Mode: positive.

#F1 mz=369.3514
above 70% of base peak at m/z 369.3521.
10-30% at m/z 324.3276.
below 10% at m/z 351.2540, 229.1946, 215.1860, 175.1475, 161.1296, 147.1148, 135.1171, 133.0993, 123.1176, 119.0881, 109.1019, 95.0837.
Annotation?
Ion formula probably C27H45+. Possibly formed in the source. RT = 249 s

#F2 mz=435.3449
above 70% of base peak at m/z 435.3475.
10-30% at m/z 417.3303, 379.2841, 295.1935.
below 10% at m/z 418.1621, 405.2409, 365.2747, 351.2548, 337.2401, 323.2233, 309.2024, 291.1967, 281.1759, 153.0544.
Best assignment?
Ion formula probably C27H47O4+. A better scan would help confirm this. RT = 272 s

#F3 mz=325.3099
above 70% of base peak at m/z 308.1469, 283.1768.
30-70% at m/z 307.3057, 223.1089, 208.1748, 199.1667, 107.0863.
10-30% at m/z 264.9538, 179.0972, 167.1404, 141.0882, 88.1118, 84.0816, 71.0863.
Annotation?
Fragments with one fitting formula: 107.0863 C8H11+, 88.1118 C5H14N+, 84.0816 C5H10N+, 71.0863 C5H11+. Formula: undetermined. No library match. RT = 239 s

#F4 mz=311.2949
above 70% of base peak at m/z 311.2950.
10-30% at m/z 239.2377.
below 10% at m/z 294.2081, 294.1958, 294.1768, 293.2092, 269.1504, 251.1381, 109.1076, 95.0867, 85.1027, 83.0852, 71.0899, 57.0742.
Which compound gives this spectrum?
Ion formula C20H39O2+; adduct and structure open. RT = 234 s

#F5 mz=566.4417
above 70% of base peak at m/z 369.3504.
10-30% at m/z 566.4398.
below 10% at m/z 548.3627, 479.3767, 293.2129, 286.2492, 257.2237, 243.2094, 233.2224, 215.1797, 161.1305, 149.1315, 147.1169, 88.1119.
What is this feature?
[M+NH4]+ of C33H56O6; a weak lead is cholesteryl galactoside, CC(C)CCCC(C)C1CCC2C3CC=C4CC(OC5OC(CO)C(O)C(O)C5O)CCC4(C)C3CCC12C or something close to it. Likely class: Steroids and steroid derivatives. (p = 0.65). RT = 247 s.
Fragment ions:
  566.4398: C33H60NO6+ precursor
  369.3504: C27H45+
Candidates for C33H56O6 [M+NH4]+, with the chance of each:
  cholesteryl galactoside, CC(C)CCCC(C)C1CCC2C3CC=C4CC(OC5OC(CO)C(O)C(O)C5O)CCC4(C)C3CCC12C (0.65)
  not listed (0.35)

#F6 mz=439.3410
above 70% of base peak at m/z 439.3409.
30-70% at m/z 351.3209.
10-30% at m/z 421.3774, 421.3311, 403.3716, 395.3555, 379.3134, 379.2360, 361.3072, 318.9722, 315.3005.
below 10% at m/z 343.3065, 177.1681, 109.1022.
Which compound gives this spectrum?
Ion formula probably C26H47O5+. RT = 242 s

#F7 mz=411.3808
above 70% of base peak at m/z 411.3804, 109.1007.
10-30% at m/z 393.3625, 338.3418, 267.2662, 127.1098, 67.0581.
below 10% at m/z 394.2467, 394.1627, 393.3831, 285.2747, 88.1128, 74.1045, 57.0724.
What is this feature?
Ion formula probably C26H51O3+. A better scan would help confirm this. (p = 0.77). RT = 272 s.
Fragment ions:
  411.3804: C26H51O3+ precursor
  267.2662: C18H35O+
  109.1007: C8H13+

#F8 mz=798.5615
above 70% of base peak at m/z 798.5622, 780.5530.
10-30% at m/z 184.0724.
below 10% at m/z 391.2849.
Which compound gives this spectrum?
Likely formula C44H80NO9P ([M+H]+, ion C44H81NO9P+). Likely class: Glycerophospholipids. (p = 0.83). RT = 274 s.
Fragment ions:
  798.5622: C44H81NO9P+ precursor
  780.5530: C44H79NO8P+ (loss of H2O)
  184.0724: C5H15NO4P+

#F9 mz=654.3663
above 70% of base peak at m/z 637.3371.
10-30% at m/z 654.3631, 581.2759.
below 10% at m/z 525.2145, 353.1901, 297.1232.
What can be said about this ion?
Neutral losses: NH3 to 637.3371. Candidate ion formulas, none certain: C28H57NNaO14+ 0.18. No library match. RT = 204 s

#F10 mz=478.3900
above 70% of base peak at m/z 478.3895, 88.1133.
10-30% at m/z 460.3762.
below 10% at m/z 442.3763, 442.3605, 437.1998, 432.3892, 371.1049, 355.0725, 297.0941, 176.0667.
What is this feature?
Ion formula C29H52NO4+; adduct and structure open. A better scan would help confirm this. RT = 201 s

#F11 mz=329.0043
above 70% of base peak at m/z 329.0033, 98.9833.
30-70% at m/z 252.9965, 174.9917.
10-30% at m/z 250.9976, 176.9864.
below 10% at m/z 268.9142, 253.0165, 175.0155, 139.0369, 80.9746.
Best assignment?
Ion formula probably C9H19Cl3O4P+. What was isolated is the M+2 isotope of that ion. (p = 0.79). RT = 211 s

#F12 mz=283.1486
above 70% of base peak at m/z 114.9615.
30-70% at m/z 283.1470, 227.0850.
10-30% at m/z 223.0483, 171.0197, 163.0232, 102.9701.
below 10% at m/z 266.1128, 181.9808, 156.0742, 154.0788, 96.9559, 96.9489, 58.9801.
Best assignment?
Ion formula probably C12H28O3PS+. Likely class: Organic phosphoric acids and derivatives. (p = 0.63). RT = 211 s.
Fragment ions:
  283.1470: C12H28O3PS+ precursor
  227.0850: C8H20O3PS+ (loss of C4H8)
  114.9615: H4O3PS+

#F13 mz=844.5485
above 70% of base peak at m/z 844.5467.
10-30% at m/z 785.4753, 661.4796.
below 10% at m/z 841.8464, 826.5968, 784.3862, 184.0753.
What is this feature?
Probably PC 38:6;O, C46H80NO9P, as [M+Na]+. (p = 0.79). RT = 264 s.
Fragment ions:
  844.5467: C46H80NNaO9P+ precursor
  785.4753: C43H71NaO9P+ (loss of C3H9N)

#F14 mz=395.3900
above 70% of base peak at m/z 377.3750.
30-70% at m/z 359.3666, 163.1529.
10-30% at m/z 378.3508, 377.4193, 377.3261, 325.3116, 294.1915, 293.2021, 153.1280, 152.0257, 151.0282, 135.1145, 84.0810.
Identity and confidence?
Neutral losses: 2 H2O to 359.3666. Fragments with one fitting formula: 153.1280 C10H17O+, 84.0810 C5H10N+. Formula: undetermined. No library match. RT = 223 s

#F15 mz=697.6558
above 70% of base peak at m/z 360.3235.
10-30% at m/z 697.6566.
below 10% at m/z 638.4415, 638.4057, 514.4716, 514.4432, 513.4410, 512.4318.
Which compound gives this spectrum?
Ion formula probably C44H86N2NaO2+. (p = 0.89). RT = 273 s

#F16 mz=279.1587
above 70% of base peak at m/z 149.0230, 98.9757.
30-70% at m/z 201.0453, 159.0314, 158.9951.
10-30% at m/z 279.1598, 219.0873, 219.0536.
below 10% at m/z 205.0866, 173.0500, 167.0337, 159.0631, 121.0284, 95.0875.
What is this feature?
Probably not a sample metabolite as such: calcium adduct ion, CaC10H27N2O4+. (p = 0.73). RT = 229 s

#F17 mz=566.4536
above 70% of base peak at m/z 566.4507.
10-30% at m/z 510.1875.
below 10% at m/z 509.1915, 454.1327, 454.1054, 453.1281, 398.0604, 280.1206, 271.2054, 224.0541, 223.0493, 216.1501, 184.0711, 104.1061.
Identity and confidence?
Ion formula probably C30H65NO6P+. RT = 282 s

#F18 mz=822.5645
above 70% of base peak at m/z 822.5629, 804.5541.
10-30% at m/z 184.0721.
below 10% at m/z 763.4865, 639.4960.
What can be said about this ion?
Probably PC 38:6;O, C46H80NO9P, as [M+H]+. (p = 0.83). RT = 266 s.
Fragment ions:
  822.5629: C46H81NO9P+ precursor
  804.5541: C46H79NO8P+ (loss of H2O)
  184.0721: C5H15NO4P+

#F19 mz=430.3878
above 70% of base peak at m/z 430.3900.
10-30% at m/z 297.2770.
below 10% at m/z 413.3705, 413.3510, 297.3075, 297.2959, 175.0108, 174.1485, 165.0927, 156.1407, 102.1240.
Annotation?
Ion formula probably C25H52NO4+. A better scan would help confirm this. (p = 0.78). RT = 241 s.
Fragment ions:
  430.3900: C25H52NO4+ precursor
  297.2770: C19H37O2+
  174.1485: C9H20NO2+

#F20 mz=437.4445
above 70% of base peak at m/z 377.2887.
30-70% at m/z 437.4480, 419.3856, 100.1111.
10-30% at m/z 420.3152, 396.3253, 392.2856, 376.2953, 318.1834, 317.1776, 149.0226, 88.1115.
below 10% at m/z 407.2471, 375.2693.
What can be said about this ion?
Ion formula probably C28H57N2O+. A better scan would help confirm this. RT = 268 s

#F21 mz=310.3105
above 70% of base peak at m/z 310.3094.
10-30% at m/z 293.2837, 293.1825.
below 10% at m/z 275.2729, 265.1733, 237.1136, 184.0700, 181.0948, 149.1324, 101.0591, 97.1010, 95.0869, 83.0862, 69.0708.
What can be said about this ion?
Ion formula probably C20H40NO+. RT = 220 s

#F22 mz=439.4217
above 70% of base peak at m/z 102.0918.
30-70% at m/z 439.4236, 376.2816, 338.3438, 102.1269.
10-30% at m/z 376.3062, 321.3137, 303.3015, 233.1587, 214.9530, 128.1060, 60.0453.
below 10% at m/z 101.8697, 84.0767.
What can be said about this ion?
Fragments with one fitting formula: 102.1269 C6H16N+, 102.0918 C5H12NO+, 60.0453 C2H6NO+. Formula: undetermined. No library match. RT = 272 s

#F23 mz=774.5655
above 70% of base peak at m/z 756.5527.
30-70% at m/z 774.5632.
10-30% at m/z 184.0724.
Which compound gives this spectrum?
Probably PC 34:2;O, C42H80NO9P, as [M+H]+. (p = 0.75). RT = 265 s.
Fragment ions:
  774.5632: C42H81NO9P+ precursor
  756.5527: C42H79NO8P+ (loss of H2O)
  184.0724: C5H15NO4P+

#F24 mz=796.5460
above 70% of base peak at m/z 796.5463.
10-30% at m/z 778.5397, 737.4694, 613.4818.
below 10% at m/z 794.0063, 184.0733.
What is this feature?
A weak lead: PC 34:2;O, C42H80NO9P, [M+Na]+. Another ion of the same compound would help confirm this. (p = 0.70). RT = 263 s.
Fragment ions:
  796.5463: C42H80NNaO9P+ precursor
  778.5397: C42H78NNaO8P+ (loss of H2O)
  737.4694: C39H71NaO9P+ (loss of C3H9N)

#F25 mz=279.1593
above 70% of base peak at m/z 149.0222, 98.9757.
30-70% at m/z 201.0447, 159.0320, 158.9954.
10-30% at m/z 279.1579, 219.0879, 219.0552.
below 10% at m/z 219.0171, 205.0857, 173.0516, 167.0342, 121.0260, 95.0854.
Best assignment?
Probably not a sample metabolite as such: calcium adduct ion, CaC10H27N2O4+. (p = 0.73). RT = 208 s

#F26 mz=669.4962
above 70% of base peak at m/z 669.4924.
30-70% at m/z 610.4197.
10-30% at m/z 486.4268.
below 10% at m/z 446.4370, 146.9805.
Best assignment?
A weak lead: SM 30:1;O2, C35H71N2O6P, [M+Na]+. (p = 0.54). RT = 261 s.
Fragment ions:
  669.4924: C35H71N2NaO6P+ precursor
  610.4197: C32H62NNaO6P+ (loss of C3H9N)

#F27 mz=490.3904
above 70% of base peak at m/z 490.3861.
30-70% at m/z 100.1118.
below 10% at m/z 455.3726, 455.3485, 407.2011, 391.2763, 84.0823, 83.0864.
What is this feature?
Likely formula C30H51NO4 ([M+H]+, ion C30H52NO4+). (p = 0.87). RT = 209 s.
Fragment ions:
  490.3861: C30H52NO4+ precursor
  100.1118: C6H14N+
  83.0864: C6H11+

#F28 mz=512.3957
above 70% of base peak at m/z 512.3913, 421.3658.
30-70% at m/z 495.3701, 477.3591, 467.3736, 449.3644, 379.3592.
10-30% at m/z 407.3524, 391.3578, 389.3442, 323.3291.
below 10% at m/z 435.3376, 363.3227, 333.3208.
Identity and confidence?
Likely formula C29H50O6 ([M+NH4]+, ion C29H54NO6+). (p = 0.88). RT = 231 s.
Fragment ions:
  512.3913: C29H54NO6+ precursor
  495.3701: C29H51O6+ (loss of NH3)
  477.3591: C29H49O5+ (loss of H2O + NH3)
  467.3736: C28H51O5+ (loss of CH3NO)
  449.3644: C28H49O4+ (loss of CH5NO2)
  421.3658: C27H49O3+ (loss of C2H5NO3)
  407.3524: C26H47O3+
  391.3578: C26H47O2+
  363.3227: C24H43O2+
  323.3291: C22H43O+

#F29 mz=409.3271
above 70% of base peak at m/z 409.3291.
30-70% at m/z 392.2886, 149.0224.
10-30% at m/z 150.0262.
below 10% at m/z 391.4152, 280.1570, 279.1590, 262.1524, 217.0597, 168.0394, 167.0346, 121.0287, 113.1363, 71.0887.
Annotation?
Ion formula probably C23H46NaO4+. Another ion of the same compound would help confirm this. RT = 241 s

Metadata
Source: Homo sapiens
Study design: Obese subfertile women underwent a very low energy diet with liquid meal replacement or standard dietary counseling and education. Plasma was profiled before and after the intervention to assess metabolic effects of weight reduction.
Run details: material: plasma
Title: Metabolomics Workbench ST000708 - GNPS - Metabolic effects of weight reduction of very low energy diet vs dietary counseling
